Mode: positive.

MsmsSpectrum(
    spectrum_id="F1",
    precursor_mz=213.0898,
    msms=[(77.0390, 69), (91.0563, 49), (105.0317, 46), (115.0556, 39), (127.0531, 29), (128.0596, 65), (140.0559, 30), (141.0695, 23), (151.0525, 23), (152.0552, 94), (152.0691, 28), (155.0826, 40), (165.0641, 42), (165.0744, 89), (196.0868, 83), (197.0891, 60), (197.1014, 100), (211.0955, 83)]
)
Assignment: Fragments with one fitting formula: 115.0556 C9H7+, 77.0390 C6H5+. Formula: undetermined. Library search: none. Eluted at 1555 s.

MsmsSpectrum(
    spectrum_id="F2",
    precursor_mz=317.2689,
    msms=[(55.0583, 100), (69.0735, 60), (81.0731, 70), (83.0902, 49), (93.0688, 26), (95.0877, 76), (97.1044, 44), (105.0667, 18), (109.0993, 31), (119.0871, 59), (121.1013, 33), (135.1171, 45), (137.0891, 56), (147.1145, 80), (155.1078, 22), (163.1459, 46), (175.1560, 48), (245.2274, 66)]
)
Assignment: Composition C18H37O4+; not identified further. Much of the strong signal is not assigned to this ion. Eluted at 1557 s.

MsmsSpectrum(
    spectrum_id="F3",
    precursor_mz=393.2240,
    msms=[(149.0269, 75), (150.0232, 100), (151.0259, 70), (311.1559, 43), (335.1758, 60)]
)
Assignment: Best ion formula, uncertain: C20H34NaO6+. This spectrum alone may not be enough to confirm it. Eluted at 1559 s.

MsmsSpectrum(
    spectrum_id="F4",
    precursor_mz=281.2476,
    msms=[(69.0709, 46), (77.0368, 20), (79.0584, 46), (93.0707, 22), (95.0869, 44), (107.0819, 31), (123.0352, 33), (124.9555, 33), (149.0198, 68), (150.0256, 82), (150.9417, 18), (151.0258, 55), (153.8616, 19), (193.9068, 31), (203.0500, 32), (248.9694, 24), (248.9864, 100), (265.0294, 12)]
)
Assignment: Best ion formula, uncertain: C18H33O2+. Much of the strong signal is not assigned to this ion. Eluted at 1559 s.

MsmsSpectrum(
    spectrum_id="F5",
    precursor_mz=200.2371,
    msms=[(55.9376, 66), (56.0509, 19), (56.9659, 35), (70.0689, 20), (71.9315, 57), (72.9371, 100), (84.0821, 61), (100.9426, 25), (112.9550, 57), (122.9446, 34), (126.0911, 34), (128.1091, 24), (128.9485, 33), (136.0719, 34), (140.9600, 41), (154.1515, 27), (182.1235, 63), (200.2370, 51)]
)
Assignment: Best ion formula, uncertain: C13H30N+. Much of the strong signal is not assigned to this ion. Eluted at 1560 s.

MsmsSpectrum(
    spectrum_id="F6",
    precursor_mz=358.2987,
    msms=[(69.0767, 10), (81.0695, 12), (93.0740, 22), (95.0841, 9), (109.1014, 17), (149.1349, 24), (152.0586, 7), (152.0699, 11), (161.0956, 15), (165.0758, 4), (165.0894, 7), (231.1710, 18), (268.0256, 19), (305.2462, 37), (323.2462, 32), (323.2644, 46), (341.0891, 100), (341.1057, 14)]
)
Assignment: Losses from the precursor: H2O + NH3 to 323.2644. Fragments with one fitting formula: 109.1014 C8H13+, 81.0695 C6H9+. Formula: undetermined. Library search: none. Eluted at 1561 s.

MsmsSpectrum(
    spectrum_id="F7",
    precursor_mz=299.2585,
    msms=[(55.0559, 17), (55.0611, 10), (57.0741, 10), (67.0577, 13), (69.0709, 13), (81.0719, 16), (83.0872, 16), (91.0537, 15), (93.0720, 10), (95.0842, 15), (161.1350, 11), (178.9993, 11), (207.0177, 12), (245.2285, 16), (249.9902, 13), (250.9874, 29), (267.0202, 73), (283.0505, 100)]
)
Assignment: Best ion formula, uncertain: C18H35O3+. Much of the strong signal is not assigned to this ion. Eluted at 1565 s.

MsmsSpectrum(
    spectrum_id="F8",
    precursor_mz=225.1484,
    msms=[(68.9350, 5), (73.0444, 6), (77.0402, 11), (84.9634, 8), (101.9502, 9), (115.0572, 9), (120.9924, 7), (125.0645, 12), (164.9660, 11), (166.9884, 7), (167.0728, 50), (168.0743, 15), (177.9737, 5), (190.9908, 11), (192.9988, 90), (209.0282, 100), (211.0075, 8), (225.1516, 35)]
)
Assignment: Best ion formula, uncertain: C13H21O3+. This spectrum alone may not be enough to confirm it. Much of the strong signal is not assigned to this ion. Eluted at 1566 s.

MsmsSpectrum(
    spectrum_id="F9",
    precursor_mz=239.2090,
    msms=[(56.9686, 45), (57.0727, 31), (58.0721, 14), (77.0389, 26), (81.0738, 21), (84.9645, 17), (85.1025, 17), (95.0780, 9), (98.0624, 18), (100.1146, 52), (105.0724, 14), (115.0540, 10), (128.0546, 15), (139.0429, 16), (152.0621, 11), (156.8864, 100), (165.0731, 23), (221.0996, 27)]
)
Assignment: Fragments with one fitting formula: 85.1025 C6H13+. Formula: undetermined. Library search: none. Eluted at 1567 s.

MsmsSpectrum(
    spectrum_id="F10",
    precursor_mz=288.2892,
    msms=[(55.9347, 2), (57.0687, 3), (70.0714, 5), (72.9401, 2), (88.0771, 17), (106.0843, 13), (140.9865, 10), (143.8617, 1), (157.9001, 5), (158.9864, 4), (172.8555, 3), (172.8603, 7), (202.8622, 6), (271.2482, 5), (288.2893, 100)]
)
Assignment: Composition C17H38NO2+; not identified further. Eluted at 1573 s.

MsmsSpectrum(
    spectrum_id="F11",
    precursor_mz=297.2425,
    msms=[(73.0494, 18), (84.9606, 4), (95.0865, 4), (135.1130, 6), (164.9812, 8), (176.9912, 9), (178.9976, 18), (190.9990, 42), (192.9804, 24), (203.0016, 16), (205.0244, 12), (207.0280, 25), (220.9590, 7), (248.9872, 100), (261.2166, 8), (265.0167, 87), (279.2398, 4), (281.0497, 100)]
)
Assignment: Likely siloxane background ion. Eluted at 1576 s.

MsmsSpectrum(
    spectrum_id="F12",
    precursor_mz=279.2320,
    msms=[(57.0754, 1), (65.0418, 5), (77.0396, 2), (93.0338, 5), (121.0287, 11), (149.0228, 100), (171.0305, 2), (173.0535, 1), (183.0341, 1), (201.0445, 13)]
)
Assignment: Best ion formula, uncertain: C18H31O2+. This spectrum alone may not be enough to confirm it. Much of the strong signal is not assigned to this ion. Eluted at 1580 s.

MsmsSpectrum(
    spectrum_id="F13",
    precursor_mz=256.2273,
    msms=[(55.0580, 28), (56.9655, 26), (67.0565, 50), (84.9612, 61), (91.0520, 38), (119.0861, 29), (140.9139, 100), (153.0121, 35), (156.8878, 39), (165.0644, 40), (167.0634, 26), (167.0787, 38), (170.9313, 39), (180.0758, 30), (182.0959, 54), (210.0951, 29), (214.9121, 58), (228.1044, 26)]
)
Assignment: Best ion formula, uncertain: C15H30NO2+. Much of the strong signal is not assigned to this ion. Eluted at 1587 s.

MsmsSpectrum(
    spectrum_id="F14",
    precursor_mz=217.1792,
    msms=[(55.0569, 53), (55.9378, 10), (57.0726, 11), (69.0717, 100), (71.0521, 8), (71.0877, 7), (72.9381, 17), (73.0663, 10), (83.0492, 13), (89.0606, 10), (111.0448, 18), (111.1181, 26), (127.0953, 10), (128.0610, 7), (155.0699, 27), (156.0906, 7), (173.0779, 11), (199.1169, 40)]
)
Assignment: Likely formula C12H24O3 ([M+H]+, ion C12H25O3+). Much of the strong signal is not assigned to this ion. Eluted at 1588 s.

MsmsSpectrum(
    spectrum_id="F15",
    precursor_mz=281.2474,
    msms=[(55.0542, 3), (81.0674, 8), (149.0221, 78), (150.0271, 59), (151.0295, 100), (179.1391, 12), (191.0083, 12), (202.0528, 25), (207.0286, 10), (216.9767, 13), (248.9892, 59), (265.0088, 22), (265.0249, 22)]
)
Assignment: Best ion formula, uncertain: C18H33O2+. This ion alone may not settle the call. Much of the strong signal is not assigned to this ion. Eluted at 1590 s.

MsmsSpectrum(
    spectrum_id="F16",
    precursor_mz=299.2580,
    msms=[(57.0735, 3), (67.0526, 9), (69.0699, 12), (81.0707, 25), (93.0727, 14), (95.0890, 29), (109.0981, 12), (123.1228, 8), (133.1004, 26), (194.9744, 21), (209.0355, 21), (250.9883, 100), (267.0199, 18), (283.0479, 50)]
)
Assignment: Likely formula C18H34O3 ([M+H]+, ion C18H35O3+). Much of the strong signal is not assigned to this ion. Eluted at 1590 s.

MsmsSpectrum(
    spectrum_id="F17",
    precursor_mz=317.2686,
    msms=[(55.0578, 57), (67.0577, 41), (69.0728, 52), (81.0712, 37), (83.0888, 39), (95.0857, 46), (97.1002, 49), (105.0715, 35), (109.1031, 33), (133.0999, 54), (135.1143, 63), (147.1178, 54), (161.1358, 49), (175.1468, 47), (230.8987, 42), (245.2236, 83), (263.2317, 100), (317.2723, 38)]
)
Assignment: Best ion formula, uncertain: C18H37O4+. Much of the strong signal is not assigned to this ion. Eluted at 1590 s.

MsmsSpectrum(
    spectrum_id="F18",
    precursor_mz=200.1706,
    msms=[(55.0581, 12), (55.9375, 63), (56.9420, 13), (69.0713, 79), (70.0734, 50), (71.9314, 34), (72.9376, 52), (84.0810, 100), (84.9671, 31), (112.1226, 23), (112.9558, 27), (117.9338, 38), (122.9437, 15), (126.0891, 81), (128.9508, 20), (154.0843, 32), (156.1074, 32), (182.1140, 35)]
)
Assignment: Formula: undetermined. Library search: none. Eluted at 1592 s.

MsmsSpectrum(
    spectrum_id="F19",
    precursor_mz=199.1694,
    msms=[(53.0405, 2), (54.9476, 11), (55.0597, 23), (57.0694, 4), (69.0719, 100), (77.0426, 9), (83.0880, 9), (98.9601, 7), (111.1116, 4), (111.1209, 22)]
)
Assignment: Composition C12H23O2+; not identified further. A better scan would help confirm this. Much of the strong signal is not assigned to this ion. Eluted at 1593 s.

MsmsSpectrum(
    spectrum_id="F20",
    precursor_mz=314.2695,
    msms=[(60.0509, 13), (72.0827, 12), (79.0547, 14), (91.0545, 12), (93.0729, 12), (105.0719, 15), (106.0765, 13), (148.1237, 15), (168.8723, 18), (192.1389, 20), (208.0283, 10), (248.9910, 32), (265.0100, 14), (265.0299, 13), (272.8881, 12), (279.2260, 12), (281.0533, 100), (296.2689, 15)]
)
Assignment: Best ion formula, uncertain: C18H36NO3+. Much of the strong signal is not assigned to this ion. Eluted at 1595 s.

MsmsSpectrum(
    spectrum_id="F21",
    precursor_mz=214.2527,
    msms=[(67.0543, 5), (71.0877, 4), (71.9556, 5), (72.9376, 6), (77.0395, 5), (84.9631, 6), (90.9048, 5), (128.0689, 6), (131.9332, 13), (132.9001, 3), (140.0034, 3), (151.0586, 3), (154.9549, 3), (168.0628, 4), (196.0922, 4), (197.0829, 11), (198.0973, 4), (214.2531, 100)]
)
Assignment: Best ion formula, uncertain: C14H32N+. Eluted at 1597 s.

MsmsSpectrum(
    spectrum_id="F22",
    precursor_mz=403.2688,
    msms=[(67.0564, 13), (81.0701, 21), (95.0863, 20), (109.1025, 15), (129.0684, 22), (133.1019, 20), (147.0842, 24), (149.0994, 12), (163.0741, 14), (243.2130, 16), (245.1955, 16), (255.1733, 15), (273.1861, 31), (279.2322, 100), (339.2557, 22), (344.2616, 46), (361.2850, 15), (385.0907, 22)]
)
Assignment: Losses from the precursor: CH2O2 + H2O to 339.2557. Fragments with one fitting formula: 133.1019 C10H13+, 109.1025 C8H13+, 95.0863 C7H11+, 81.0701 C6H9+. Formula: undetermined. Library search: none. Eluted at 1602 s.

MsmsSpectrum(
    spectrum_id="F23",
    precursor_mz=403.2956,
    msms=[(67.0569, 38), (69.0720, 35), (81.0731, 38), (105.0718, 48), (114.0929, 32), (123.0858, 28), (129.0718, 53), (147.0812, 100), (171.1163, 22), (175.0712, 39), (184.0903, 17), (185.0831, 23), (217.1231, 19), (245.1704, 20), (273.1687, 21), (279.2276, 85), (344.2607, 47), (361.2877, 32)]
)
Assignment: Losses from the precursor: C2H2O to 361.2877. Formula: undetermined. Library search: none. Eluted at 1604 s.

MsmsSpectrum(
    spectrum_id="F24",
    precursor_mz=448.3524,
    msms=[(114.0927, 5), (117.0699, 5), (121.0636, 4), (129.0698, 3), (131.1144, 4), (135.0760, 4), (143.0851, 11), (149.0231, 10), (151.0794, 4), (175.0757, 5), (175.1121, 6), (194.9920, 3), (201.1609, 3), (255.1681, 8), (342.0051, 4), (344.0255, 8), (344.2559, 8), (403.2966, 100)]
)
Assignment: Losses from the precursor: C2H7N to 403.2966. Formula candidates: C26H46N3O3+ (score 0.34, explains 65%). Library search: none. Eluted at 1606 s.

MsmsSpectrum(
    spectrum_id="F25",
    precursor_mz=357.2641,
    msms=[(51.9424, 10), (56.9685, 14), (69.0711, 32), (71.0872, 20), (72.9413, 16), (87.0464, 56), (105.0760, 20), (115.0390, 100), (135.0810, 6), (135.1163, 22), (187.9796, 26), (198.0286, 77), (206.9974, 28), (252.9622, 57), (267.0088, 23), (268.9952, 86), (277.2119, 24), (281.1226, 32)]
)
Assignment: Fragments with one fitting formula: 115.0390 C5H7O3+, 69.0711 C5H9+. Formula: undetermined. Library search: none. Eluted at 1607 s.

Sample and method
Source given for the study: vinegar
Instrument: Agilent 5977B,  TripleTOF5600
Material: commercial vinegar
Study: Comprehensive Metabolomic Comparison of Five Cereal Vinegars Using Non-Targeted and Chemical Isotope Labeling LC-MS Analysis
